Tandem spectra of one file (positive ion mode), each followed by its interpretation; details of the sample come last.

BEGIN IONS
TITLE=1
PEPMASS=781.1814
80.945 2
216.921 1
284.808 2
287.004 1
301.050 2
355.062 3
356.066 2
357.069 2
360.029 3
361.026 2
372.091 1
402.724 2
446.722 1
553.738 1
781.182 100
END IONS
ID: Reads as siloxane background ion. This scan alone may not settle the call. Estimated probability 0.90. Retention 583 s.

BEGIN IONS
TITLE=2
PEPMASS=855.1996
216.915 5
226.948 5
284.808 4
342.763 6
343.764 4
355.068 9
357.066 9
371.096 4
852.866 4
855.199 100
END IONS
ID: Reads as siloxane background ion. This scan alone may not settle the call. Estimated probability 0.89. Retention 610 s.

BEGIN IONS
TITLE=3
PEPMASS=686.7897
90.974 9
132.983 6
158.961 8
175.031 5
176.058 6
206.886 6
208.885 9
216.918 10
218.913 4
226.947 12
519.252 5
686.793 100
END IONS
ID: Reads as inorganic or metal-containing ion. This scan alone may not settle the call. Estimated probability 0.71. Retention 636 s.

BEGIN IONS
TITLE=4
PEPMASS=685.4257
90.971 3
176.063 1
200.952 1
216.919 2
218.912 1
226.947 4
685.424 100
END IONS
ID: Tentative composition C42H63NaO4P+. Another ion of the same compound would help confirm this. Retention 651 s.

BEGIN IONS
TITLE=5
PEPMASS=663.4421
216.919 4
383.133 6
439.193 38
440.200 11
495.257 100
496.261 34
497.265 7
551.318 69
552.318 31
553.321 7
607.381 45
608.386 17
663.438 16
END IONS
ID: [M+H]+ of C42H63O4P, probably Tris(2,4-di-tert-butylphenyl)phosphate, CC(C)(C)c1ccc(OP(=O)(Oc2ccc(C(C)(C)C)cc2C(C)(C)C)Oc2ccc(C(C)(C)C)cc2C(C)(C)C)c(C(C)(C)C)c1. Class: Organic phosphoric acids and derivatives. Estimated probability 0.84. Retention 653 s.
Peaks: 383.133 C22H24O4P+; 495.257 C30H40O4P+ (C12H24 lost); 551.318 C34H48O4P+ (C8H16 lost); 607.381 C38H56O4P+ (C4H8 lost)
Ranked candidates for C42H63O4P [M+H]+: 0.84 Tris(2,4-di-tert-butylphenyl)phosphate, CC(C)(C)c1ccc(OP(=O)(Oc2ccc(C(C)(C)C)cc2C(C)(C)C)Oc2ccc(C(C)(C)C)cc2C(C)(C)C)c(C(C)(C)C)c1; 0.16 none of these

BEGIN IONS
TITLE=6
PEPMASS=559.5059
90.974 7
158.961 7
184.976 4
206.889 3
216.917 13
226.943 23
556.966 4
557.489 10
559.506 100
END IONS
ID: Reads as inorganic or metal-containing ion. This scan alone may not settle the call. Estimated probability 0.78. Retention 663 s.

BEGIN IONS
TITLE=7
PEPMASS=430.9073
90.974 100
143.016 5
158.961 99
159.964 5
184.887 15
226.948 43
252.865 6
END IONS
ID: Reads as inorganic or metal-containing ion. Estimated probability 0.80. Retention 728 s.

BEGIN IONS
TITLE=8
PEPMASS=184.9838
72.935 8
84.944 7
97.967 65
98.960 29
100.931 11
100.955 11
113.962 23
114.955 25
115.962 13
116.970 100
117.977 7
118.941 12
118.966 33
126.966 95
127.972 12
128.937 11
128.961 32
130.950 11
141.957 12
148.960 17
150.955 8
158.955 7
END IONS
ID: Reads as inorganic or metal-containing ion. Estimated probability 0.80. Retention 734 s.

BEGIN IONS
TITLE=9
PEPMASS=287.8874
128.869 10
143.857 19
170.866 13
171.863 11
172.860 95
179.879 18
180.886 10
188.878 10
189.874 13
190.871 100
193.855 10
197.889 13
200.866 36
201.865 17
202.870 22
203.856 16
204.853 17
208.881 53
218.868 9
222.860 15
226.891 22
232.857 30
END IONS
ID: Reads as inorganic or metal-containing ion. Estimated probability 0.80. Retention 742 s.

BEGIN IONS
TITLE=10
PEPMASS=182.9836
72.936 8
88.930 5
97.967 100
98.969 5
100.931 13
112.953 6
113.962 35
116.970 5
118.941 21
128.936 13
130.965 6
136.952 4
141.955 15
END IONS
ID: Reads as inorganic or metal-containing ion. Estimated probability 0.80. Retention 743 s.

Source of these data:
Sample origin: Homo sapiens
Mass spectrometer: maXis
Preparation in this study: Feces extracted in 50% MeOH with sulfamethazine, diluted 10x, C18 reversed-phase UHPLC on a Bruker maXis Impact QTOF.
Treatment: no buffer
Method: C18 RP-UHPLC, Bruker maXis Impact
Material: feces
Clinical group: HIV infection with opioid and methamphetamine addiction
Extract: 50% methanol
Dataset: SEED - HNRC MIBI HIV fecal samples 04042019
